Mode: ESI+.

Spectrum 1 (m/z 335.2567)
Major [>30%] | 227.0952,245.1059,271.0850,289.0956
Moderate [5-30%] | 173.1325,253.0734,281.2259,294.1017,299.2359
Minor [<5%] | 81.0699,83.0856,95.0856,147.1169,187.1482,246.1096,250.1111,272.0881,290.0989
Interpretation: Best ion formula, uncertain: C21H35O3+. Some main peaks are unassigned, so the spectrum may be mixed. It comes off at 4.5 min.

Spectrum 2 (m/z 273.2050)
Major [>30%] | 109.1012 [C8H13+],213.1636
Moderate [5-30%] | 81.0699 [C6H9+],95.0854 [C7H11+],107.0855 [C8H11+],113.0599 [C6H9O2+],117.0700 [C9H9+],121.1012 [C9H13+],129.0698 [C10H9+],131.0856 [C10H11+],135.1169 [C10H15+],143.0856 [C11H11+],157.1012 [C12H13+],161.1325 [C12H17+],171.1166 [C13H15+],219.1743 [C15H23O+],227.1794,255.2109
Interpretation: Best ion formula, uncertain: C15H29O4+. Confidence 0.70. It comes off at 4.4 min.

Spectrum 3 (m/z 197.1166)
Major [>30%] | 113.9637,151.1118 [C10H15O+],179.1066 [C11H15O2+]
Moderate [5-30%] | 69.0336 [C4H5O+],81.0698 [C6H9+],95.0855 [C7H11+],107.0855 [C8H11+],109.0648 [C7H9O+],109.1012 [C8H13+],115.9640,123.1168 [C9H15+],131.9742,133.0345,133.1011 [C10H13+],137.0961 [C9H13O+],156.0508,161.0962 [C11H13O+],197.1171 [C11H17O3+ (precursor)]
Interpretation: Ion C11H17O3+, likely [M+H]+ of C11H16O3; structure open. Confidence 0.71. It comes off at 4.5 min.

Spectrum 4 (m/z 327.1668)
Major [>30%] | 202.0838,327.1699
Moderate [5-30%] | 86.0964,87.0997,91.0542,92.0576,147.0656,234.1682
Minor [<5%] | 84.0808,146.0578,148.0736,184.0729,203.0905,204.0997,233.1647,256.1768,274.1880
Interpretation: Low-mass fragments fit 147.0656 C6H11O4+, 91.0542 C7H7+, 86.0964 C5H12N+. No formula scored well. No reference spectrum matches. It comes off at 4.6 min.

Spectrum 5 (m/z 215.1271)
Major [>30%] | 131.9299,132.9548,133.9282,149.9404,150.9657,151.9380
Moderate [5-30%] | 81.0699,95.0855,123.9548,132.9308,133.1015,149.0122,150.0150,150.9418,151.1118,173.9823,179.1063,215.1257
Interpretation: Ion formula C11H19O4+; adduct and structure open. A better scan would help confirm this. Some main peaks are unassigned, so the spectrum may be mixed. It comes off at 4.5 min.

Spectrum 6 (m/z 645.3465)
Major [>30%] | 395.1809 [C19H27N2O7+]
Moderate [5-30%] | 126.0912 [C7H12NO+],154.0858 [C8H12NO2+],164.0710 [C9H10NO2+],180.1020 [C10H14NO2+],182.0813 [C9H12NO3+],196.0969 [C10H14NO3+],206.0812 [C11H12NO3+],292.1154,303.1701 [C17H23N2O3+],324.1071 [C15H18NO7+],341.1501 [C19H21N2O4+],345.1624 [C10H25N4O9+],359.1596 [C19H23N2O5+],377.1704 [C19H25N2O6+],484.2430 [C26H34N3O6+]
Minor [<5%] | 83.0855 [C6H11+],520.2657 [C26H38N3O8+]
Interpretation: Best ion formula, uncertain: C33H49N4O9+. Another ion of the same compound would help confirm this. Confidence 0.62. It comes off at 4.6 min.

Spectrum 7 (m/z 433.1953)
Major [>30%] | 166.0863 [C9H12NO2+],266.1021 [C13H16NO5+],290.1019 [C15H16NO5+],308.1124 [C15H18NO6+]
Moderate [5-30%] | 101.0232 [C4H5O3+],138.0912 [C8H12NO+],206.0810 [C11H12NO3+],216.1022 [C13H14NO2+],220.0972 [C12H14NO3+],244.0964 [C14H14NO3+],248.0916 [C13H14NO4+],262.1072 [C14H16NO4+],288.1592 [C17H22NO3+],294.0968 [C14H16NO6+],370.1643 [C21H24NO5+],388.1752 [C21H26NO6+],398.1598 [C22H24NO6+],416.1685
Interpretation: Ion formula C22H29N2O7+; adduct and structure open. A better scan would help confirm this. Confidence 0.96. It comes off at 4.5 min.

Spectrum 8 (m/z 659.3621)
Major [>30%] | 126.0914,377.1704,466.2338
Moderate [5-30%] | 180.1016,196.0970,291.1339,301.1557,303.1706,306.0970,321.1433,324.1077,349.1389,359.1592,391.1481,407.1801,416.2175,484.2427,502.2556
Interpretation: Low-mass fragments fit 126.0914 C7H12NO+. No formula scored well. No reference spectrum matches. It comes off at 4.5 min.

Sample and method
Organism: Felis chaus
MS platform: Q Exactive
Extract: 50% methanol
Method: LC-MS/MS, Q Exactive, DDA
Material: feces
Study: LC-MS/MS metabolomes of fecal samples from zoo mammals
